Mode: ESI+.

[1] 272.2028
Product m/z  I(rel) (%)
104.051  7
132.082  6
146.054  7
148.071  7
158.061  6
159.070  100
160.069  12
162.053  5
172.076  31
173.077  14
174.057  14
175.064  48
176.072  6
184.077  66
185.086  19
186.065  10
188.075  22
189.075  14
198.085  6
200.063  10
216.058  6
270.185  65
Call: C18H26NO+; most likely C18H25NO as [M+H]+. No structure assigned. It comes off at 4.8 min.

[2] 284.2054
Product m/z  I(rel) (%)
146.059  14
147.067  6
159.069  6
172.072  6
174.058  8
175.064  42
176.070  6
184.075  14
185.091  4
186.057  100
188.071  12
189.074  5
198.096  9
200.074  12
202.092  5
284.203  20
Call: Probably not a sample metabolite as such: calcium adduct ion, CaC13H30N3O+. It comes off at 4.8 min.

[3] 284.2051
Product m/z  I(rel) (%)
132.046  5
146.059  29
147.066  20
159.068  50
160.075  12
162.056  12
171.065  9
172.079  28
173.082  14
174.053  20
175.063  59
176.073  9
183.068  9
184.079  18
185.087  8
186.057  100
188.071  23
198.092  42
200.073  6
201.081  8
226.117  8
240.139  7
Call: Probably not a sample metabolite as such: calcium adduct ion, CaC13H30N3O+. It comes off at 4.6 min.

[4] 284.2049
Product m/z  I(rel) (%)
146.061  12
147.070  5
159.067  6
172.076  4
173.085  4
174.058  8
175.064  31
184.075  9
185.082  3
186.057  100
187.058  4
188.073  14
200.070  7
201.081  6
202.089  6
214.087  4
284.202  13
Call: Probably not a sample metabolite as such: calcium adduct ion, CaC13H30N3O+. It comes off at 4.8 min.

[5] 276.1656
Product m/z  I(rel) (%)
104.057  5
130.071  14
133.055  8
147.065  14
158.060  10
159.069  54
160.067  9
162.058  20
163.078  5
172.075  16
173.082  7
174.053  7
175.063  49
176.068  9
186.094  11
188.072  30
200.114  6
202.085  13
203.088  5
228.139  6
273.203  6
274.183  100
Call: Probably not a sample metabolite as such: calcium adduct ion, CaC15H26NO+. A better scan would help confirm this. It comes off at 4.1 min.

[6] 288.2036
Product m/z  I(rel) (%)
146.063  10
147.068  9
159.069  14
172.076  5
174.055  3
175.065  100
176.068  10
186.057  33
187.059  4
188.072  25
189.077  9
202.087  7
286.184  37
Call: Probably not a sample metabolite as such: calcium adduct ion, CaC17H30N+. It comes off at 4.8 min.

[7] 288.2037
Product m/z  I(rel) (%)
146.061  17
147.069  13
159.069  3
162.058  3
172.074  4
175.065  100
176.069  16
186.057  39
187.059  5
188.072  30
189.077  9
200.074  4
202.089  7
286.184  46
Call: Probably not a sample metabolite as such: calcium adduct ion, CaC17H30N+. It comes off at 4.9 min.

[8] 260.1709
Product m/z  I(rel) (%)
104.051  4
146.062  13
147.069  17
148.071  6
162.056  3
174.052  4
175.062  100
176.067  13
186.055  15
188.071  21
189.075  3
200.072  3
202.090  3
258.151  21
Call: Probably not a sample metabolite as such: calcium adduct ion, CaC15H26N+. A better scan would help confirm this. It comes off at 4.7 min.

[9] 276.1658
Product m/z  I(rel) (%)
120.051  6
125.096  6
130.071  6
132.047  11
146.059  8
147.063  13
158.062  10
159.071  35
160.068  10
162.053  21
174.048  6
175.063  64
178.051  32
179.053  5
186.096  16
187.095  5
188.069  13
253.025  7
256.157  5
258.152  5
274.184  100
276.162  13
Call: Probably not a sample metabolite as such: calcium adduct ion, CaC15H26NO+. A better scan would help confirm this. It comes off at 4.1 min.

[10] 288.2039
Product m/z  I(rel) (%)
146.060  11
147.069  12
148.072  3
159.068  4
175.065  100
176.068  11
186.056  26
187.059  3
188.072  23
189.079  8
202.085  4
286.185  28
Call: Probably not a sample metabolite as such: calcium adduct ion, CaC17H30N+. It comes off at 4.9 min.

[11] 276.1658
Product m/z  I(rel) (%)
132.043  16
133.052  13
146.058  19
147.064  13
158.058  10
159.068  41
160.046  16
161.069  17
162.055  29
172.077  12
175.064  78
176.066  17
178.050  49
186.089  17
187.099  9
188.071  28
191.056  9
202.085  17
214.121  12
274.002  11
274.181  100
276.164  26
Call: Probably not a sample metabolite as such: calcium adduct ion, CaC15H26NO+. A better scan would help confirm this. It comes off at 4.1 min.

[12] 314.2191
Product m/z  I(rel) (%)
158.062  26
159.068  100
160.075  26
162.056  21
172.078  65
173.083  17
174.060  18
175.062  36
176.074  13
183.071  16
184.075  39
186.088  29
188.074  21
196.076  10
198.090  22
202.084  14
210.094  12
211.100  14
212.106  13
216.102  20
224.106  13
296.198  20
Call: Probably not a sample metabolite as such: calcium adduct ion, CaC17H33NNa+. It comes off at 4.7 min.

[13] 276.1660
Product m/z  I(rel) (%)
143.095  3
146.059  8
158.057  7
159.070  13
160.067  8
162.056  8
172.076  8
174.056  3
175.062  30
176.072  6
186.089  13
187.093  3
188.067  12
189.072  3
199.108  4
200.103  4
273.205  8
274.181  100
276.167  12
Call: Probably not a sample metabolite as such: calcium adduct ion, CaC15H26NO+. A better scan would help confirm this. It comes off at 4.3 min.

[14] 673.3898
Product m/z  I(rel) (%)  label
185.081  7  C9H13O4+
211.131  25
221.041  8  C9H10NaO5+
239.088  8
245.038  8
253.085  7
276.955  7
281.183  10
295.161  7
296.148  7
315.106  90
333.894  8
357.191  12
371.160  9
381.260  100
382.273  14
383.257  7
391.163  8  C17H27O10+
503.245  26
504.246  19
527.310  27
537.200  7
Call: Tentative composition C36H58NaO10+. Another ion of the same compound would help confirm this. It comes off at 4.7 min.

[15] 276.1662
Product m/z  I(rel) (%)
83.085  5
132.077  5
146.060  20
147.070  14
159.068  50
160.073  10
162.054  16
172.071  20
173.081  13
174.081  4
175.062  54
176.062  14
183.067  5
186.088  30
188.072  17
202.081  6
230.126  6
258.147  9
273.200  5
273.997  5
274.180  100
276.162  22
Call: Probably not a sample metabolite as such: calcium adduct ion, CaC15H26NO+. A better scan would help confirm this. It comes off at 4.2 min.

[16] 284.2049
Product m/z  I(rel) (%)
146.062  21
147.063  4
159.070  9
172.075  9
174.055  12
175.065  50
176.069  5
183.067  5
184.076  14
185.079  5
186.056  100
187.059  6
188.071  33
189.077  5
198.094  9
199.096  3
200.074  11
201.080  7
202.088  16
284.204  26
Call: Probably not a sample metabolite as such: calcium adduct ion, CaC13H30N3O+. It comes off at 4.7 min.

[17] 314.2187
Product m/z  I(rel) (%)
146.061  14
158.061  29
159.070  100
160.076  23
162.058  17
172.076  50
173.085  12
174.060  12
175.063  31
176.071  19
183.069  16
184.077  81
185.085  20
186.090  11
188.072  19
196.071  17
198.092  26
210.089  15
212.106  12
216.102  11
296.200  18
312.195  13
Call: Probably not a sample metabolite as such: calcium adduct ion, CaC17H33NNa+. It comes off at 4.8 min.

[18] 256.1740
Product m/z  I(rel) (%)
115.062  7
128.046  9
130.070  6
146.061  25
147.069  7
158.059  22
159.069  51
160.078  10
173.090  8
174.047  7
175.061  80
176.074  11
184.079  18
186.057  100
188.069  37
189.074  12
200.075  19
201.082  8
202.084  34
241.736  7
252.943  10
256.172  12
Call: Tentative composition C17H22NO+. Some main peaks are unassigned, so the spectrum may be mixed. It comes off at 4.3 min.

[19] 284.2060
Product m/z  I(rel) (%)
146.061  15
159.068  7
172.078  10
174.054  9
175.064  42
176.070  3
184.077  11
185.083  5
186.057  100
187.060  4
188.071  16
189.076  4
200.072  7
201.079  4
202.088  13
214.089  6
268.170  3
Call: Probably not a sample metabolite as such: calcium adduct ion, CaC13H30N3O+. It comes off at 4.9 min.

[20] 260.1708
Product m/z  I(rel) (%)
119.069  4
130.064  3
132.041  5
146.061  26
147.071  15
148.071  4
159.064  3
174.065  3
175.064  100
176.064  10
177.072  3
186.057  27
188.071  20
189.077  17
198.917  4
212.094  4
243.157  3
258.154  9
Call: Probably not a sample metabolite as such: calcium adduct ion, CaC15H26N+. A better scan would help confirm this. It comes off at 4.8 min.

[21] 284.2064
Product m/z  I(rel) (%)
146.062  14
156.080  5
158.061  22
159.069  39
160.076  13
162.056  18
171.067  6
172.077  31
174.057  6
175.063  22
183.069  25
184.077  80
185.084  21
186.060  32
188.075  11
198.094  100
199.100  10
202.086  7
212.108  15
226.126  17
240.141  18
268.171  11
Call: Probably not a sample metabolite as such: calcium adduct ion, CaC15H32O2+. A better scan would help confirm this. It comes off at 4.5 min.

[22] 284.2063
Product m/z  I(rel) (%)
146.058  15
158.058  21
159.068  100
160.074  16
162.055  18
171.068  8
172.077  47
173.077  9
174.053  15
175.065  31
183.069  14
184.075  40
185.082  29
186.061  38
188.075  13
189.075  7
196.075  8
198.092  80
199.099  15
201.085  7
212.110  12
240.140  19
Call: Probably not a sample metabolite as such: calcium adduct ion, CaC15H32O2+. A better scan would help confirm this. It comes off at 4.6 min.

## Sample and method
Source: Pseudomonas aeruginosa
Mass spectrometer: microTOF LC
Study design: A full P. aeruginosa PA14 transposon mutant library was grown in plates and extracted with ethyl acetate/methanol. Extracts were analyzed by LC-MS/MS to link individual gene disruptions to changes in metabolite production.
Strain: PA14
Extract: ethyl acetate/methanol
Genotype: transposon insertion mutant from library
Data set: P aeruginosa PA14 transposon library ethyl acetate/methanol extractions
